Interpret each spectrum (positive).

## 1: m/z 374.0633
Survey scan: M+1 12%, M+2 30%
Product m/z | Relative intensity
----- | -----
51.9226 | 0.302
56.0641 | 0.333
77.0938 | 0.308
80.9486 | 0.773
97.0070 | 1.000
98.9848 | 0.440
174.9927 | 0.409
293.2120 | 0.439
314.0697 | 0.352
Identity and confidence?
Likely inorganic or metal-containing ion. This scan alone may not settle the call. Confidence 0.78. Retention time: 83 s. CE 27.5.

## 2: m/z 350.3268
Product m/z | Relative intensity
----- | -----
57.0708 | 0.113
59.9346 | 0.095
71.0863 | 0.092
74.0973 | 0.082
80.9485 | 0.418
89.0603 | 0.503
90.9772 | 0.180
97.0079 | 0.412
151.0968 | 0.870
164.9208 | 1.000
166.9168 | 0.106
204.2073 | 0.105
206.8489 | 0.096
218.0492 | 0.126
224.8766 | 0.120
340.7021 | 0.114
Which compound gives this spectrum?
Ion formula probably C19H44NO4+. This scan alone may not settle the call. Some main peaks are unassigned, so the spectrum may be mixed. The spectrum may be mixed. Retention time: 83 s. CE 27.5.

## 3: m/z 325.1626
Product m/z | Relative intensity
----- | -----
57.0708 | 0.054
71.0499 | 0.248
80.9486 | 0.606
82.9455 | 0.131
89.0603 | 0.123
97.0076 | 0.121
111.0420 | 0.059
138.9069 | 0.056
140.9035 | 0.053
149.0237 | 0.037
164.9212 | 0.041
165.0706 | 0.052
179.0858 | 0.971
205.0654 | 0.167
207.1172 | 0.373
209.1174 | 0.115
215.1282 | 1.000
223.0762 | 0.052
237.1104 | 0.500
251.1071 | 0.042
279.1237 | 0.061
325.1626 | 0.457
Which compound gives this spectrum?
[M+Na]+ of C15H26O6, probably Tributyrin (C4:0), CCCC(=O)OCC(COC(=O)CCC)OC(=O)CCC. The spectrum may be mixed. Retention time: 84 s. CE 27.5.

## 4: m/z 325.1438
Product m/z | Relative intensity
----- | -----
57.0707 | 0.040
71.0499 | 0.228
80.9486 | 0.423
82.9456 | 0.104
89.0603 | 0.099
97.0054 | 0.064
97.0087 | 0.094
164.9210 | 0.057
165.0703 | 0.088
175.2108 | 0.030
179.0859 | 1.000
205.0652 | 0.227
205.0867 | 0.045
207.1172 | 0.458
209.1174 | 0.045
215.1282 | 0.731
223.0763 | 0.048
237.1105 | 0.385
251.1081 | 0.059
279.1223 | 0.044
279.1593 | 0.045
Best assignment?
C20H21O4+; most likely C20H20O4 as [M+H]+. No structure assigned. Confidence 0.85. The spectrum may be mixed. Retention time: 85 s. CE 27.5.
Fragment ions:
71.0499 = C4H7O+
165.0703 = C13H9+
179.0859 = C14H11+
205.0652 = C15H9O+
205.0867 = C12H13O3+
207.1172 = C16H15+
209.1174 = C12H17O3+
223.0763 = C15H11O2+
251.1081 = C17H15O2+ (loss of C3H6O2)

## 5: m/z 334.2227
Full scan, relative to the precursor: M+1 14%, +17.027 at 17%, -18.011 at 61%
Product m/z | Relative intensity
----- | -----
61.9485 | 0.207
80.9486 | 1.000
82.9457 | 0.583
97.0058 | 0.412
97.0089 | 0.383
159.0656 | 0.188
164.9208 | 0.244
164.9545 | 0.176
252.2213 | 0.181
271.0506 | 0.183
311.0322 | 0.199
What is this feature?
Ion formula probably C16H32NO6+. Another ion of the same compound would help confirm this. Some main peaks are unassigned, so the spectrum may be mixed. Retention time: 85 s. CE 27.5.

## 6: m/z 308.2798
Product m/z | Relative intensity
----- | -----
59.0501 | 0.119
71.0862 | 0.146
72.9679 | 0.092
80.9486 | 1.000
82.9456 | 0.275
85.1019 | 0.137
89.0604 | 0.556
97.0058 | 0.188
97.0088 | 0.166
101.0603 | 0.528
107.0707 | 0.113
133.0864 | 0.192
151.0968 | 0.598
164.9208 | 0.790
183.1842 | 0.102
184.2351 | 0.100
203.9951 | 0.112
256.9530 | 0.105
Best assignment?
C16H38NO4+; most likely C16H34O4 as [M+NH4]+. No structure assigned. Some main peaks are unassigned, so the spectrum may be mixed. The spectrum may be mixed. Retention time: 86 s. CE 27.5.

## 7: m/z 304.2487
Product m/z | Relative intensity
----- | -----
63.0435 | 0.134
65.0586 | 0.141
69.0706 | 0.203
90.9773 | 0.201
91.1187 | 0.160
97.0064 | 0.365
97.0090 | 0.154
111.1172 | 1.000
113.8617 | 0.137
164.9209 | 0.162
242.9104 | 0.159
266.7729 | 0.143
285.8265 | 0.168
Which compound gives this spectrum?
Ion formula C16H34NO4+; adduct and structure open. The spectrum may be mixed. Retention time: 86 s. CE 27.5.

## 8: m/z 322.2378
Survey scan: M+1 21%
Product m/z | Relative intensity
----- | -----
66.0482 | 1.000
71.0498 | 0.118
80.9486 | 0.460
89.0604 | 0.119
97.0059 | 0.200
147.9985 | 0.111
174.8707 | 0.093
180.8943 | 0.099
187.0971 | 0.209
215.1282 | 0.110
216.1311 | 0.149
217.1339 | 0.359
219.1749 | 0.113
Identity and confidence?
Ion formula probably C19H32NO3+. Some main peaks are unassigned, so the spectrum may be mixed. Retention time: 87 s. CE 27.5.

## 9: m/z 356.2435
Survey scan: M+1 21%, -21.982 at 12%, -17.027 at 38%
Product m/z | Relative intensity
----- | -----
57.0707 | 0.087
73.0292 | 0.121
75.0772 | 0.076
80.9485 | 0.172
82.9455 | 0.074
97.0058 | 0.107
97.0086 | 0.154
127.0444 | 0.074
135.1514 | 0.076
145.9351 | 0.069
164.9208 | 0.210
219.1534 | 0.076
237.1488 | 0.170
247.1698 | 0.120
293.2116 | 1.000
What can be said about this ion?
Ion formula probably C19H34NO5+. This scan alone may not settle the call. Confidence 0.88. Retention time: 88 s. CE 27.5.
Fragment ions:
57.0707 = C4H9+
73.0292 = C3H5O2+
237.1488 = C14H21O3+
247.1698 = C16H23O2+
293.2116 = C18H29O3+ (loss of CH5NO2)

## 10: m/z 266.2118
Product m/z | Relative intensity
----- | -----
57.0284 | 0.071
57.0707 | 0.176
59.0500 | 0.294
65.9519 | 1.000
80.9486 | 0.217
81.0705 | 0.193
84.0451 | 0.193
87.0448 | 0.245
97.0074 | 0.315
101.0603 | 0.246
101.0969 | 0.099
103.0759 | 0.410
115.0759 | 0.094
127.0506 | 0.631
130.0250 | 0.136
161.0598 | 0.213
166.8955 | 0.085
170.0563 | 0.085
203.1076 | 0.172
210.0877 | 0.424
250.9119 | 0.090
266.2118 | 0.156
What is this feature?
Fragments with one fitting formula: 115.0759 C6H11O2+, 103.0759 C5H11O2+, 101.0969 C6H13O+, 101.0603 C5H9O2+, 87.0448 C4H7O2+, 84.0451 C4H6NO+, 81.0705 C6H9+, 59.0500 C3H7O+, 57.0707 C4H9+. No formula scored well. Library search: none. The spectrum may be mixed. Retention time: 88 s. CE 27.5.

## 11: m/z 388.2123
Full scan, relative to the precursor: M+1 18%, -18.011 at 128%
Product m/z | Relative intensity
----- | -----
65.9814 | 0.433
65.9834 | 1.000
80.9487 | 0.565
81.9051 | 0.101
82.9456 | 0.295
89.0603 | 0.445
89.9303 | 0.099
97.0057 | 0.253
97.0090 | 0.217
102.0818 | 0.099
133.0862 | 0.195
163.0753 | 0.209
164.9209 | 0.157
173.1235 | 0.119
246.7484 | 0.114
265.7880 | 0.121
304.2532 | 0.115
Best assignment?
Ion formula probably C22H30NO5+. This spectrum alone may not be enough to confirm it. Some main peaks are unassigned, so the spectrum may be mixed. Retention time: 88 s. CE 27.5.

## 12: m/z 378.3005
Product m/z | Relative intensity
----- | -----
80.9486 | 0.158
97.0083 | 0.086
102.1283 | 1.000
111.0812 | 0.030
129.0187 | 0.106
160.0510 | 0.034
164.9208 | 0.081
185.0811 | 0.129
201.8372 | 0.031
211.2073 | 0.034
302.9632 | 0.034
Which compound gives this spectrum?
Fragments with one fitting formula: 102.1283 C6H16N+. Formula candidates: C23H40NO3+ (score 0.55, explains 38%). Top candidate: [M+H]+ of C23H39NO3. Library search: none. The spectrum may be mixed. Retention time: 89 s. CE 27.5.

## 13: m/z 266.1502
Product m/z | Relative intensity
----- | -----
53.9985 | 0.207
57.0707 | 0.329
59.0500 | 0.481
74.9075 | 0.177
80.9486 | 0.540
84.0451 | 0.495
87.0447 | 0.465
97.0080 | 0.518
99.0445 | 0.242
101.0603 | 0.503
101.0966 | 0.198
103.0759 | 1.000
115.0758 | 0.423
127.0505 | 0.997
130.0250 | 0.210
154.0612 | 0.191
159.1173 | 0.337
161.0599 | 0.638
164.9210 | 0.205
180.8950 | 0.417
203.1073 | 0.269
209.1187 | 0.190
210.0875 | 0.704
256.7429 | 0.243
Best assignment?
Losses from the precursor: C4H8 to 210.0875. Fragments with one fitting formula: 159.1173 C12H15+, 154.0612 C6H8N3O2+, 127.0505 C5H7N2O2+, 115.0758 C6H11O2+, 103.0759 C5H11O2+, 101.0966 C6H13O+, 101.0603 C5H9O2+, 99.0445 C5H7O2+, 87.0447 C4H7O2+, 84.0451 C4H6NO+, 59.0500 C3H7O+, 57.0707 C4H9+. Formula candidates: C13H20N3O3+ (score 0.44, explains 73%). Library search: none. The spectrum may be mixed. Retention time: 89 s. CE 27.5.

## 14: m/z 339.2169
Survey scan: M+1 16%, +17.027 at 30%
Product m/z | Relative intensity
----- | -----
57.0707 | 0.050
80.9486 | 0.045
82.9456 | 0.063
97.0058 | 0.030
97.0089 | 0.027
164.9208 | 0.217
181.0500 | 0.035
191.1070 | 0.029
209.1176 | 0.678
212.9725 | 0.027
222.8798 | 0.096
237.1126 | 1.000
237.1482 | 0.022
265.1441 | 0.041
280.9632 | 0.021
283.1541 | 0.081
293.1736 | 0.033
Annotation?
Ion formula probably C19H31O5+. Confidence 0.51. Retention time: 90 s. CE 27.5.
Fragment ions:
57.0707 = C4H9+
209.1176 = C12H17O3+
237.1126 = C13H17O4+
265.1441 = C15H21O4+ (loss of C4H10O)
283.1541 = C15H23O5+ (loss of C4H8)

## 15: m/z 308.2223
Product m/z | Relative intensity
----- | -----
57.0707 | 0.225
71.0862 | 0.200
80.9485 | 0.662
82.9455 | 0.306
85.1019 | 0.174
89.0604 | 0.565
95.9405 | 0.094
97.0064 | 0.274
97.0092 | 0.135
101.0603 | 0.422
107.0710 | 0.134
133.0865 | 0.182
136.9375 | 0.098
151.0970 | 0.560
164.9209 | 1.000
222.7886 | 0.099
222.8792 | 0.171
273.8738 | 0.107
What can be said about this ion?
Fragments with one fitting formula: 133.0865 C6H13O3+, 107.0710 C4H11O3+, 101.0603 C5H9O2+, 89.0604 C4H9O2+, 85.1019 C6H13+, 71.0862 C5H11+, 57.0707 C4H9+. No formula scored well. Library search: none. The spectrum may be mixed. Retention time: 90 s. CE 27.5.

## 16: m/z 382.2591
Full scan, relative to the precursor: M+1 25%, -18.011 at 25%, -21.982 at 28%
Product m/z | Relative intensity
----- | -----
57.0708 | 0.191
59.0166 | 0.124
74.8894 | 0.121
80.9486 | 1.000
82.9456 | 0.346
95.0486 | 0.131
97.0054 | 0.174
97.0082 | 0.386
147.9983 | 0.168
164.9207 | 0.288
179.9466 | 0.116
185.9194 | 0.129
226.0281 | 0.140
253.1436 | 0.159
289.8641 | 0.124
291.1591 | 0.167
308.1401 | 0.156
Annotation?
Ion formula probably C21H36NO5+. This scan alone may not settle the call. Some main peaks are unassigned, so the spectrum may be mixed. Retention time: 91 s. CE 27.5.

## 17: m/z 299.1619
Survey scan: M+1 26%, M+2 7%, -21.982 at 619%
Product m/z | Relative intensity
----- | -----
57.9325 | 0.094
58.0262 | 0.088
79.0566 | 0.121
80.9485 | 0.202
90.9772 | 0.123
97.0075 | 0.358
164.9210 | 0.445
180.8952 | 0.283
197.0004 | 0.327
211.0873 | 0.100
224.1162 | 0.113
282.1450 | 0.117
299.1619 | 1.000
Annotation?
Ion formula probably C17H24NaO3+. Another ion of the same compound would help confirm this. Some main peaks are unassigned, so the spectrum may be mixed. Retention time: 92 s. CE 27.5.

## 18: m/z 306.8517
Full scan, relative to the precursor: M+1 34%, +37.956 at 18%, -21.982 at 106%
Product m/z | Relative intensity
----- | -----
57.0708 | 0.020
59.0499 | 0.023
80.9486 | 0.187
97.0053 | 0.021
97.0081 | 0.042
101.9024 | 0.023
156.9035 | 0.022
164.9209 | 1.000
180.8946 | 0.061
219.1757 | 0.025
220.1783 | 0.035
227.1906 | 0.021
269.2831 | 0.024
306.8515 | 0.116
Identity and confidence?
Likely inorganic or metal-containing ion. Confidence 0.80. Retention time: 92 s. CE 27.5.

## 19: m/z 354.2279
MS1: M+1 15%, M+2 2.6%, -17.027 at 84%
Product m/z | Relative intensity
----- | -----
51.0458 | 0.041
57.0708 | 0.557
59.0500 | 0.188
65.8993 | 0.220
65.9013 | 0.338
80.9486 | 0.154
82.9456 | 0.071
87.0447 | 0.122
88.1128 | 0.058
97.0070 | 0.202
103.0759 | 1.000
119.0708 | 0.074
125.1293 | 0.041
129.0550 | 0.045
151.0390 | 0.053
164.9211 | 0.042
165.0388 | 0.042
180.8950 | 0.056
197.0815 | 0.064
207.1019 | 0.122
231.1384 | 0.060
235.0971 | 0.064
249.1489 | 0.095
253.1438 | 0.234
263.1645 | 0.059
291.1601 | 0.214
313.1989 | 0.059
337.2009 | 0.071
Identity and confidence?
Ion formula probably C19H32NO5+. Confidence 0.82. Retention time: 93 s. CE 27.5.
Fragment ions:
57.0708 = C4H9+
59.0500 = C3H7O+
87.0447 = C4H7O2+
103.0759 = C5H11O2+
119.0708 = C5H11O3+
129.0550 = C6H9O3+
151.0390 = C8H7O3+
197.0815 = C10H13O4+
207.1019 = C12H15O3+
249.1489 = C15H21O3+
253.1438 = C14H21O4+
263.1645 = C16H23O3+ (loss of C3H9NO2)
291.1601 = C17H23O4+ (loss of C2H9NO)
337.2009 = C19H29O5+ (loss of NH3)

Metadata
Sample origin: Homo sapiens
Mass spectrometer: Thermo Q Exactive Orbitrap
Preparation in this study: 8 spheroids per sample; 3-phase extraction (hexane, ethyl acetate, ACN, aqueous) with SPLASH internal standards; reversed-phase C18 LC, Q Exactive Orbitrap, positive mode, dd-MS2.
Material: Adipocyte spheroids
Treatment: adipogenic differentiation cocktail
Time: day 12
Strain: TERT-hWA
Extract: hexane phase
Method: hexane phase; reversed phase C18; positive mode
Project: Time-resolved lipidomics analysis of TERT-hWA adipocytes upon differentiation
